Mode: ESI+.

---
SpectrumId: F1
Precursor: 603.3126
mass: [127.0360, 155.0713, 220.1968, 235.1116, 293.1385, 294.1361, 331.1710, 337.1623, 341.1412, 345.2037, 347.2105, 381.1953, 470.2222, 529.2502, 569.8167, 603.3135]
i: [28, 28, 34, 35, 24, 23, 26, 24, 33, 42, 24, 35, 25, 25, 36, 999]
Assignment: Tentative composition C31H48NaO10+. This ion alone may not settle the call. Estimated probability 0.72. tR 4.4 min.
Peak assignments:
- 603.3135 C31H48NaO10+ (precursor)
- 381.1953 C20H29O7+
- 347.2105 C17H31O7+
- 341.1412 C13H25O10+
- 155.0713 C8H11O3+
- 127.0360 C4H8NaO3+

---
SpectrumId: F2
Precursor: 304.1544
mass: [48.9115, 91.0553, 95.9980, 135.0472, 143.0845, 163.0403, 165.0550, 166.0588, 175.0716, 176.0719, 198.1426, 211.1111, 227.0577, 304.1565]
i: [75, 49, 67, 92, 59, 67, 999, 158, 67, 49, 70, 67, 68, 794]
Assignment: Tentative composition C17H22NO4+. Estimated probability 0.55. tR 4.5 min.
Peak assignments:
- 304.1565 C17H22NO4+ (precursor)
- 211.1111 C15H15O+ (C2H7NO3 lost)
- 176.0719 C10H10NO2+ (C7H12O2 lost)
- 165.0550 C9H9O3+ (C8H13NO lost)
- 163.0403 C9H7O3+ (C8H15NO lost)
- 143.0845 C11H11+ (C6H11NO4 lost)
- 91.0553 C7H7+

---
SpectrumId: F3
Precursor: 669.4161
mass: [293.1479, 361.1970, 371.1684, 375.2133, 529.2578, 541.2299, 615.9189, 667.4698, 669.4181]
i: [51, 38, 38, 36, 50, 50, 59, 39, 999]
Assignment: Likely formula C34H62O11 ([M+Na]+, ion C34H62NaO11+). This ion alone may not settle the call. Estimated probability 0.83. tR 6.7 min.
Peak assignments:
- 669.4181 C34H62NaO11+ (precursor)
- 529.2578 C24H42NaO11+ (C10H20 lost)
- 375.2133 C20H32NaO5+

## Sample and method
Sample origin: Cyanobacteria
Instrument: maXis
Preparation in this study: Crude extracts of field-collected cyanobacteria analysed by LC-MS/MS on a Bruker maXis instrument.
Method: maXis LC-MS/MS
Material: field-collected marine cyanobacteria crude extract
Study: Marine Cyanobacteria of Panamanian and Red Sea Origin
